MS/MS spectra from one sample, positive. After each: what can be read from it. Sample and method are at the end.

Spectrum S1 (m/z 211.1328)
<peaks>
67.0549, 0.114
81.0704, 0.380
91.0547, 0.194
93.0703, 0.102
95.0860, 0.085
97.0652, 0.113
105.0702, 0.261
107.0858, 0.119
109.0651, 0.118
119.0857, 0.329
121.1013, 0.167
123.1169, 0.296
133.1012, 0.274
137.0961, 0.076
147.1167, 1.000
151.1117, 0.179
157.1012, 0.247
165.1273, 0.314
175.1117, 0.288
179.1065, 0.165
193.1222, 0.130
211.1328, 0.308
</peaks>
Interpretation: Tentatively the lipid FA 12:2;O2 (C12H20O4, [M+H-H2O]+). Estimated probability 0.58. Retention time: 8.4 min.
Peaks:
  67.0549 = C5H7+
  81.0704 = C6H9+
  91.0547 = C7H7+
  93.0703 = C7H9+
  95.0860 = C7H11+
  97.0652 = C6H9O+
  105.0702 = C8H9+
  107.0858 = C8H11+
  109.0651 = C7H9O+
  119.0857 = C9H11+
  121.1013 = C9H13+
  123.1169 = C9H15+
  133.1012 = C10H13+
  137.0961 = C9H13O+
  147.1167 = C11H15+
  151.1117 = C10H15O+
  157.1012 = C12H13+
  165.1273 = C11H17O+
  175.1117 = C12H15O+
  179.1065 = C11H15O2+
  193.1222 = C12H17O2+
  211.1328 = C12H19O3+ precursor

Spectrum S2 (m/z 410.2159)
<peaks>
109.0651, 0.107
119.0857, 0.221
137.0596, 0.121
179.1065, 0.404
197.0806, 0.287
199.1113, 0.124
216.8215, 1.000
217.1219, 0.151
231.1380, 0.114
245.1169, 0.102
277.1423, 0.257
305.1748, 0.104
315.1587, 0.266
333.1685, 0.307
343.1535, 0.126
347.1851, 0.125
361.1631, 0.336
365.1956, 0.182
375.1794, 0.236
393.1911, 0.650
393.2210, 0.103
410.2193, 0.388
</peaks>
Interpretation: Likely formula C21H28O7 ([M+NH4]+, ion C21H32NO7+). Estimated probability 0.94. Retention time: 8.5 min.
Peaks:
  109.0651 = C7H9O+
  119.0857 = C9H11+
  137.0596 = C8H9O2+
  179.1065 = C11H15O2+
  197.0806 = C10H13O4+
  199.1113 = C14H15O+
  217.1219 = C14H17O2+
  231.1380 = C15H19O2+
  245.1169 = C15H17O3+
  305.1748 = C18H25O4+
  347.1851 = C20H27O5+
  365.1956 = C20H29O6+
  393.1911 = C21H29O7+
  410.2193 = C21H32NO7+ precursor

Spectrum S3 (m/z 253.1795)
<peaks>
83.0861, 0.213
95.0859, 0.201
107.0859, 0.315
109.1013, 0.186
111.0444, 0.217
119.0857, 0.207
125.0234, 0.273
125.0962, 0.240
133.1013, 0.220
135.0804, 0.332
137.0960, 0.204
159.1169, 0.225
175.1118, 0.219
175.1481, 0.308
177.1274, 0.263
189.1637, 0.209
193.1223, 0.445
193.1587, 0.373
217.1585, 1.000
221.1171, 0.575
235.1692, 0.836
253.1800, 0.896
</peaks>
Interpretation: Likely formula C15H24O3 ([M+H]+, ion C15H25O3+). Estimated probability 0.83. Retention time: 8.4 min.
Peaks:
  83.0861 = C6H11+
  95.0859 = C7H11+
  107.0859 = C8H11+
  109.1013 = C8H13+
  111.0444 = C6H7O2+
  119.0857 = C9H11+
  125.0234 = C6H5O3+
  125.0962 = C8H13O+
  133.1013 = C10H13+
  135.0804 = C9H11O+
  137.0960 = C9H13O+
  159.1169 = C12H15+
  175.1118 = C12H15O+
  175.1481 = C13H19+
  177.1274 = C12H17O+
  189.1637 = C14H21+
  193.1223 = C12H17O2+
  193.1587 = C13H21O+
  217.1585 = C15H21O+
  235.1692 = C15H23O2+
  253.1800 = C15H25O3+ precursor

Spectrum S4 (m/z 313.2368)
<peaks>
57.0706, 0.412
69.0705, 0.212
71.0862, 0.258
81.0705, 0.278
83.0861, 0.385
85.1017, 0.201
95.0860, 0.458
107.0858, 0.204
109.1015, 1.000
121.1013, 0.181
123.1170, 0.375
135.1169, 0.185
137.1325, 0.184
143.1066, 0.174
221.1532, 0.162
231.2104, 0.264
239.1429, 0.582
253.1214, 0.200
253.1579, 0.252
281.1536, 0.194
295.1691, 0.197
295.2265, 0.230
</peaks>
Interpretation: Likely formula C18H32O4 ([M+H]+, ion C18H33O4+). Estimated probability 0.83. Retention time: 9.1 min.
Peaks:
  57.0706 = C4H9+
  69.0705 = C5H9+
  71.0862 = C5H11+
  81.0705 = C6H9+
  83.0861 = C6H11+
  85.1017 = C6H13+
  95.0860 = C7H11+
  107.0858 = C8H11+
  109.1015 = C8H13+
  121.1013 = C9H13+
  123.1170 = C9H15+
  135.1169 = C10H15+
  137.1325 = C10H17+
  143.1066 = C8H15O2+
  231.2104 = C17H27+
  295.2265 = C18H31O3+

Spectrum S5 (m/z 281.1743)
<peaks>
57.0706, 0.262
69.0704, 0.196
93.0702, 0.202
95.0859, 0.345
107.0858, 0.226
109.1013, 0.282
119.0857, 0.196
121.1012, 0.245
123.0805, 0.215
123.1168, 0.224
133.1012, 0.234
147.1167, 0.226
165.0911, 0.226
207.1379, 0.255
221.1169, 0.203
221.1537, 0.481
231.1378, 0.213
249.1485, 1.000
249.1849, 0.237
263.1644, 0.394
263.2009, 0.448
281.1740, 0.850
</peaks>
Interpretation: Likely formula C16H24O4 ([M+H]+, ion C16H25O4+). Class: Prenol lipids. Estimated probability 0.82. Retention time: 9.3 min.
Peaks:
  57.0706 = C4H9+
  69.0704 = C5H9+
  93.0702 = C7H9+
  95.0859 = C7H11+
  107.0858 = C8H11+
  109.1013 = C8H13+
  119.0857 = C9H11+
  121.1012 = C9H13+
  123.0805 = C8H11O+
  123.1168 = C9H15+
  133.1012 = C10H13+
  147.1167 = C11H15+
  165.0911 = C10H13O2+
  207.1379 = C13H19O2+
  221.1169 = C13H17O3+
  221.1537 = C14H21O2+
  231.1378 = C15H19O2+
  249.1485 = C15H21O3+
  263.1644 = C16H23O3+
  281.1740 = C16H25O4+ precursor

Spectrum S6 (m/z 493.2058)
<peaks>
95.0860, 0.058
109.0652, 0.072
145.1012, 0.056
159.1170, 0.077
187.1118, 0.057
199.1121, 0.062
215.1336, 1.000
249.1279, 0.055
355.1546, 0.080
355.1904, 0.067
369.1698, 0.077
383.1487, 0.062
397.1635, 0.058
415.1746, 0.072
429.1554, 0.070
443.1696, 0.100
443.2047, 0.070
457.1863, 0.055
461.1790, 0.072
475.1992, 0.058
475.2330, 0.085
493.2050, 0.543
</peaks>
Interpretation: Fragments with one fitting formula: 159.1170 C12H15+, 145.1012 C11H13+, 109.0652 C7H9O+, 95.0860 C7H11+. Formula: undetermined. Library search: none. Retention time: 7.8 min.

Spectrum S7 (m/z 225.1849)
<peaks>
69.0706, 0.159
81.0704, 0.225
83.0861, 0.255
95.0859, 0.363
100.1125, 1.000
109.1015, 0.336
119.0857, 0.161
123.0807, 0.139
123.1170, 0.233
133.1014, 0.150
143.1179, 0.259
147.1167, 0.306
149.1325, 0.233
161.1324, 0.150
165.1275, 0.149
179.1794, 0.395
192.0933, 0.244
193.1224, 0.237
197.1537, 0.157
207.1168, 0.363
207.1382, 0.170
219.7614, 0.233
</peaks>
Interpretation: Ion formula C14H25O2+; adduct and structure open. Estimated probability 0.96. Retention time: 9.2 min.
Peaks:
  69.0706 = C5H9+
  81.0704 = C6H9+
  83.0861 = C6H11+
  95.0859 = C7H11+
  109.1015 = C8H13+
  119.0857 = C9H11+
  123.0807 = C8H11O+
  123.1170 = C9H15+
  147.1167 = C11H15+
  149.1325 = C11H17+
  161.1324 = C12H17+
  165.1275 = C11H17O+
  179.1794 = C13H23+
  197.1537 = C12H21O2+

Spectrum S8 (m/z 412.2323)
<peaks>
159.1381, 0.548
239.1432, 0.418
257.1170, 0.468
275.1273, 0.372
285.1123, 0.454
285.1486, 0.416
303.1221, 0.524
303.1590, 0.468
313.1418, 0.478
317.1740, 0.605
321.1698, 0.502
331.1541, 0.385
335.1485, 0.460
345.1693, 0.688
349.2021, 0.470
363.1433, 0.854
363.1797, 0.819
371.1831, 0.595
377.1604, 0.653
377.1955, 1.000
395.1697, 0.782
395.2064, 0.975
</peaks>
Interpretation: Ion formula C21H34NO7+; adduct and structure open. Retention time: 8.4 min.

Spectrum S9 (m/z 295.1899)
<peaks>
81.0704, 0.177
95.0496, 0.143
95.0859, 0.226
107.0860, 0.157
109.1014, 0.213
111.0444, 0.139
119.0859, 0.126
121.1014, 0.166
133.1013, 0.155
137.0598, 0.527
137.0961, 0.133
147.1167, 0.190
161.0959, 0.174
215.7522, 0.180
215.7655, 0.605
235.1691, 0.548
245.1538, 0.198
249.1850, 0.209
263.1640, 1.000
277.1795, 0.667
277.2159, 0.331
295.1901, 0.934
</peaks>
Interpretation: Likely formula C17H26O4 ([M+H]+, ion C17H27O4+). Estimated probability 0.85. Retention time: 9.6 min.
Peaks:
  81.0704 = C6H9+
  95.0496 = C6H7O+
  95.0859 = C7H11+
  107.0860 = C8H11+
  109.1014 = C8H13+
  111.0444 = C6H7O2+
  119.0859 = C9H11+
  121.1014 = C9H13+
  133.1013 = C10H13+
  137.0598 = C8H9O2+
  137.0961 = C9H13O+
  147.1167 = C11H15+
  161.0959 = C11H13O+
  235.1691 = C15H23O2+
  245.1538 = C16H21O2+
  249.1850 = C16H25O2+
  263.1640 = C16H23O3+
  277.1795 = C17H25O3+
  295.1901 = C17H27O4+ precursor

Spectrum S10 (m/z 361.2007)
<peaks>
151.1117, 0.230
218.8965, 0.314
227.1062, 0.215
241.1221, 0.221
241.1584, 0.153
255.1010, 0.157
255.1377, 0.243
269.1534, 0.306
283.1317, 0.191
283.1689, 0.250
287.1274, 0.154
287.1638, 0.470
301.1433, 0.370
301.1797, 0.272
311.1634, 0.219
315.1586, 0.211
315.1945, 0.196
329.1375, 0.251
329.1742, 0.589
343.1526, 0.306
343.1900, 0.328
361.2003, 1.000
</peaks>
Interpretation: Ion formula C21H29O5+; adduct and structure open. Estimated probability 0.99. Retention time: 8.2 min.
Peaks:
  151.1117 = C10H15O+
  227.1062 = C15H15O2+
  241.1221 = C16H17O2+
  241.1584 = C17H21O+
  255.1377 = C17H19O2+
  269.1534 = C18H21O2+
  283.1689 = C19H23O2+
  287.1274 = C17H19O4+
  287.1638 = C18H23O3+
  301.1433 = C18H21O4+
  301.1797 = C19H25O3+
  361.2003 = C21H29O5+ precursor

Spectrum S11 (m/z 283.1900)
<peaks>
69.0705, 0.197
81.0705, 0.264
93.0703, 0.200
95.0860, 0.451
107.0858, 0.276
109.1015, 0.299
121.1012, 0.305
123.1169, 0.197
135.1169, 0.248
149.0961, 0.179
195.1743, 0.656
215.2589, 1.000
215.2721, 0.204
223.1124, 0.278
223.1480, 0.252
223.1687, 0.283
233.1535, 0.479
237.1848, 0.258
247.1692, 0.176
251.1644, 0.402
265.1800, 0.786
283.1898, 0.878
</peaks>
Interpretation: Ion formula C16H27O4+; adduct and structure open. Estimated probability 0.99. Retention time: 9.2 min.
Peaks:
  69.0705 = C5H9+
  81.0705 = C6H9+
  93.0703 = C7H9+
  95.0860 = C7H11+
  107.0858 = C8H11+
  109.1015 = C8H13+
  121.1012 = C9H13+
  123.1169 = C9H15+
  135.1169 = C10H15+
  149.0961 = C10H13O+
  195.1743 = C13H23O+
  223.1687 = C14H23O2+
  233.1535 = C15H21O2+
  237.1848 = C15H25O2+
  247.1692 = C16H23O2+
  251.1644 = C15H23O3+
  265.1800 = C16H25O3+
  283.1898 = C16H27O4+ precursor

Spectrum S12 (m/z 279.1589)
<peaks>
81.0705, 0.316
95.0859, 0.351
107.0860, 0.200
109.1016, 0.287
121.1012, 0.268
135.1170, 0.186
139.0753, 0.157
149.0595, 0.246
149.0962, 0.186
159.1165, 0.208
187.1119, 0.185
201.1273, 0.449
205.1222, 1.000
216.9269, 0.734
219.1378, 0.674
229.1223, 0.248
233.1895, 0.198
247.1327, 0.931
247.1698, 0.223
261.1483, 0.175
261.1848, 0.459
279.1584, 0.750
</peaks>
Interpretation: Likely formula C16H22O4 ([M+H]+, ion C16H23O4+). Estimated probability 0.83. Retention time: 9.4 min.
Candidates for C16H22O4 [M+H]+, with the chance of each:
  COC12CC(C)=CCCC(C)C(=O)CC1=C(C)C(=O)O2: 19%
  Alpiniaterpene A, C=C1CCC(C(C)C(=O)O)C2C=C(C(=O)OC)CCC12: 10%
  none of these: 71%
Peaks:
  81.0705 = C6H9+
  95.0859 = C7H11+
  107.0860 = C8H11+
  109.1016 = C8H13+
  121.1012 = C9H13+
  135.1170 = C10H15+
  139.0753 = C8H11O2+
  149.0595 = C9H9O2+
  149.0962 = C10H13O+
  159.1165 = C12H15+
  187.1119 = C13H15O+
  201.1273 = C14H17O+
  205.1222 = C13H17O2+
  219.1378 = C14H19O2+
  229.1223 = C15H17O2+
  247.1327 = C15H19O3+
  261.1483 = C16H21O3+
  279.1584 = C16H23O4+ precursor

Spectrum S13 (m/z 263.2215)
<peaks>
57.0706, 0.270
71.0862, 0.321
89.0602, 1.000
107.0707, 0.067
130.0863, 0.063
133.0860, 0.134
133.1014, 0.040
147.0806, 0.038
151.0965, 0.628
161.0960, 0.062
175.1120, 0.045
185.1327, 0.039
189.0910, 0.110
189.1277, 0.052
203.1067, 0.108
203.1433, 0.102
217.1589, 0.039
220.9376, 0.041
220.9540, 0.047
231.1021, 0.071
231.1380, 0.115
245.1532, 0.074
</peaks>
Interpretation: Tentatively 2-[2-(2-octoxyethoxy)ethoxy]ethanol, CCCCCCCCOCCOCCOCCO or a related isomer (C14H30O4, [M+H]+). Class: Organooxygen compounds. Estimated probability 0.51. Retention time: 9.0 min.
Candidates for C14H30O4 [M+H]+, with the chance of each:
  2-[2-(2-octoxyethoxy)ethoxy]ethanol, CCCCCCCCOCCOCCOCCO: 37%
  none of these: 63%
Peaks:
  57.0706 = C4H9+
  71.0862 = C5H11+
  107.0707 = C4H11O3+
  133.1014 = C10H13+
  151.0965 = C6H15O4+

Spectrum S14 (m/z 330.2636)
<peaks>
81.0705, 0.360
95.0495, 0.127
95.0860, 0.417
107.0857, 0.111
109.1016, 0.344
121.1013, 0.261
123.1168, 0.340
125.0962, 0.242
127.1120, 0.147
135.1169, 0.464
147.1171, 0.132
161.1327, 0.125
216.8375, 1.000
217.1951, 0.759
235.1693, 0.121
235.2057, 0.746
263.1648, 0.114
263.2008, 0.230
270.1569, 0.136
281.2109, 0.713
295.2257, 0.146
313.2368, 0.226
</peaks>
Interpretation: Ion formula C18H36NO4+; adduct and structure open. Estimated probability 1.00. Retention time: 9.6 min.
Peaks:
  81.0705 = C6H9+
  95.0495 = C6H7O+
  95.0860 = C7H11+
  107.0857 = C8H11+
  109.1016 = C8H13+
  121.1013 = C9H13+
  123.1168 = C9H15+
  125.0962 = C8H13O+
  127.1120 = C8H15O+
  135.1169 = C10H15+
  147.1171 = C11H15+
  161.1327 = C12H17+
  217.1951 = C16H25+
  235.1693 = C15H23O2+
  235.2057 = C16H27O+
  263.2008 = C17H27O2+
  281.2109 = C17H29O3+

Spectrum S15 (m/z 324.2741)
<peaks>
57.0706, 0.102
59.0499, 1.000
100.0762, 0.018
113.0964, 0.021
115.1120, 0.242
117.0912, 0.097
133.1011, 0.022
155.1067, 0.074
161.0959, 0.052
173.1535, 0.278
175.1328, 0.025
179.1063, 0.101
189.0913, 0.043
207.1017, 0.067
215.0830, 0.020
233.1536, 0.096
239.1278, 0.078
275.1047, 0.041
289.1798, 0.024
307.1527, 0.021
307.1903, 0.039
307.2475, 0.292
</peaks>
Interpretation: Likely formula C16H34O5 ([M+NH4]+, ion C16H38NO5+). Estimated probability 0.94. Retention time: 8.6 min.
Candidates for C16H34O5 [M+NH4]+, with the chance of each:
  CCCCOCC(C)OCC(C)OCC(C)OCC(C)O: 30%
  3-[3-[3-(3-butoxypropoxy)propoxy]propoxy]propan-1-ol, CCCCOCCCOCCCOCCCOCCCO: 21%
  2-[2-[2-(2-butoxypropoxy)propoxy]propoxy]propan-1-ol, CCCCOC(C)COC(C)COC(C)COC(C)CO: 7%
  none of these: 42%
Peaks:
  57.0706 = C4H9+
  59.0499 = C3H7O+
  115.1120 = C7H15O+
  117.0912 = C6H13O2+
  155.1067 = C9H15O2+
  173.1535 = C10H21O2+

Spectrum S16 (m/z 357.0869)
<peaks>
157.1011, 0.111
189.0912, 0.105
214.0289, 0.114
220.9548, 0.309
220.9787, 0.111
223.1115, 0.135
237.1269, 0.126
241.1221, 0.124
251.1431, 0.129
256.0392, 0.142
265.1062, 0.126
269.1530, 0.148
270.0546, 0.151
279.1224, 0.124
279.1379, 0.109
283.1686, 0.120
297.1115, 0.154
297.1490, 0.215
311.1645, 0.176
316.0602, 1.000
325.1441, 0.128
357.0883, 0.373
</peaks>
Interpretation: Fragments with one fitting formula: 157.1011 C12H13+. Formula: undetermined. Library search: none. Retention time: 7.8 min.

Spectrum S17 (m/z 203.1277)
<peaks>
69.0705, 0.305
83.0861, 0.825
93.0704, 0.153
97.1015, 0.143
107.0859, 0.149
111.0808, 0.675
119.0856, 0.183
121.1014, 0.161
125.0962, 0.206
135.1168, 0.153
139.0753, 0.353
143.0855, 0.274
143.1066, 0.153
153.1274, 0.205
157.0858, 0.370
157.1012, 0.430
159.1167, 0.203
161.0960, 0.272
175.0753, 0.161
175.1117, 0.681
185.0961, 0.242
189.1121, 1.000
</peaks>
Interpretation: Best ion formula, uncertain: C10H19O4+. This ion alone may not settle the call. Estimated probability 0.66. Retention time: 8.0 min.
Peaks:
  69.0705 = C5H9+
  83.0861 = C6H11+
  93.0704 = C7H9+
  97.1015 = C7H13+
  107.0859 = C8H11+
  111.0808 = C7H11O+
  119.0856 = C9H11+
  121.1014 = C9H13+
  125.0962 = C8H13O+
  139.0753 = C8H11O2+
  143.1066 = C8H15O2+
  157.0858 = C8H13O3+
  189.1121 = C9H17O4+

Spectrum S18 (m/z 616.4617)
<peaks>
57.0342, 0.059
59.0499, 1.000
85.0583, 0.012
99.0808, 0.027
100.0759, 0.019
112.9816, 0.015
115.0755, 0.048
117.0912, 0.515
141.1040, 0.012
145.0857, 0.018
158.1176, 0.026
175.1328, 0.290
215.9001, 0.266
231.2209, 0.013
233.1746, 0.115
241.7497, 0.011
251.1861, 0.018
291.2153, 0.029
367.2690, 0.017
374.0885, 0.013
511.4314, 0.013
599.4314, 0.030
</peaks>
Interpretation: [M+NH4]+ of C30H62O11, probably PPG (10), CC(O)COC(C)COC(C)COC(C)COC(C)COC(C)COC(C)COC(C)COC(C)COC(C)CO. Class: Organooxygen compounds. Estimated probability 0.80. Retention time: 8.5 min.
Candidates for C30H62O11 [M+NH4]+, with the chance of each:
  PPG (10), CC(O)COC(C)COC(C)COC(C)COC(C)COC(C)COC(C)COC(C)COC(C)COC(C)CO: 80%
  CC(O)COC(C)COC(C)COC(C)COC(C)COCC(C)OCC(C)OCC(C)OCC(C)OCC(C)O: 6%
  none of these: 14%
Peaks:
  57.0342 = C3H5O+
  59.0499 = C3H7O+
  115.0755 = C6H11O2+
  117.0912 = C6H13O2+
  175.1328 = C9H19O3+
  233.1746 = C12H25O4+

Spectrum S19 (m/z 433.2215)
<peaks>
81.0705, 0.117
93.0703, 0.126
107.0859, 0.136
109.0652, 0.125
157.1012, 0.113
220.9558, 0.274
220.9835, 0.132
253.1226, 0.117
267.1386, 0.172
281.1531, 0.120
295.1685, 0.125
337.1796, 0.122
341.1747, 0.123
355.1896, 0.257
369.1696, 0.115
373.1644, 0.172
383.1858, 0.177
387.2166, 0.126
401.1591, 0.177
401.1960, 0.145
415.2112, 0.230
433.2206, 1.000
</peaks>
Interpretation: Ion formula C24H33O7+; adduct and structure open. Estimated probability 0.97. Retention time: 8.7 min.
Candidates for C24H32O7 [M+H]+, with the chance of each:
  Chrolactomycin, C=C1C(=O)C2(OC)C(=O)OC34CC(C)C(C(=O)O)=CC3CCCC(C)CC(C)C1OC24: 26%
  Eplerenone hydroxy acid, COC(=O)C1CC2=CC(=O)CCC2(C)C23OC2CC2(C)C(CCC2(O)CCC(=O)O)C13: 21%
  none of these: 53%
Peaks:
  81.0705 = C6H9+
  93.0703 = C7H9+
  107.0859 = C8H11+
  109.0652 = C7H9O+
  157.1012 = C12H13+
  253.1226 = C17H17O2+
  267.1386 = C18H19O2+
  337.1796 = C22H25O3+
  341.1747 = C21H25O4+
  369.1696 = C22H25O5+
  373.1644 = C21H25O6+
  383.1858 = C23H27O5+
  387.2166 = C23H31O5+
  401.1960 = C23H29O6+
  415.2112 = C24H31O6+
  433.2206 = C24H33O7+ precursor

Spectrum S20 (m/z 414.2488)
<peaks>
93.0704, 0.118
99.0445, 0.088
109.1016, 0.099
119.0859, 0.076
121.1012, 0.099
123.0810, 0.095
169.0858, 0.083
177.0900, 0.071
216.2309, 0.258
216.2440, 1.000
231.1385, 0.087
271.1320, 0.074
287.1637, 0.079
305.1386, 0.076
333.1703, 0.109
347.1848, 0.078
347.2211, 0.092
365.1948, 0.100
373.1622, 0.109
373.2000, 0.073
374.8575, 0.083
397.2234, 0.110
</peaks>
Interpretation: Precursor loses NH3 to 397.2234. Fragments with one fitting formula: 123.0810 C8H11O+, 121.1012 C9H13+, 119.0859 C9H11+, 109.1016 C8H13+, 99.0445 C5H7O2+, 93.0704 C7H9+. Formula: undetermined. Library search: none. Retention time: 9.2 min.

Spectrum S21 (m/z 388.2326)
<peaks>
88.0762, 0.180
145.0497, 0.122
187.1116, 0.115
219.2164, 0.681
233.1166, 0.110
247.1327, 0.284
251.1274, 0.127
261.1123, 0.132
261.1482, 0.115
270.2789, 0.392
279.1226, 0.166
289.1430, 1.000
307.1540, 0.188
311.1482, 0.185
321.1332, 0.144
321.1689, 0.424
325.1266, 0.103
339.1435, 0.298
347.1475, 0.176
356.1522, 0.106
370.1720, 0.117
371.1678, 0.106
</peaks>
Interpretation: Ion formula C19H34NO7+; adduct and structure open. Retention time: 7.8 min.

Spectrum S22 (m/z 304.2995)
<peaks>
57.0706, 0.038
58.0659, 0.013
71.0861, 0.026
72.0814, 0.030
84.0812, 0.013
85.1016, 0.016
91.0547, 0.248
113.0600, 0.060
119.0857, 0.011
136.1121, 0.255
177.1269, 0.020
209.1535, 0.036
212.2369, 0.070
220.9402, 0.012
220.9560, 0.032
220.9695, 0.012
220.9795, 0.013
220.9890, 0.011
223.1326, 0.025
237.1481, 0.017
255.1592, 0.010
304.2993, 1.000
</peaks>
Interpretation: Likely formula C21H38N ([M]+, ion C21H38N+). Estimated probability 0.78. Retention time: 8.3 min.
Candidates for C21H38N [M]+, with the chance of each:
  benzyl-dodecan-2-yl-dimethylazanium, CCCCCCCCCCC(C)[N+](C)(C)Cc1ccccc1: 50%
  none of these: 50%
Peaks:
  57.0706 = C4H9+
  58.0659 = C3H8N+
  71.0861 = C5H11+
  72.0814 = C4H10N+
  84.0812 = C5H10N+
  85.1016 = C6H13+
  91.0547 = C7H7+
  119.0857 = C9H11+
  136.1121 = C9H14N+
  212.2369 = C14H30N+
  304.2993 = C21H38N+ precursor

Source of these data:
Organism listed for the study: Synechococcus and Environmental
Mass spectrometer: Q-Exactive HF
Preparation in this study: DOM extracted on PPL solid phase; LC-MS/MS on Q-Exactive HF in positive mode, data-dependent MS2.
Method: Q-Exactive HF, positive mode, MS2
Study: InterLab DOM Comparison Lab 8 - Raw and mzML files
Tags: InterLab DOM Samples
MassIVE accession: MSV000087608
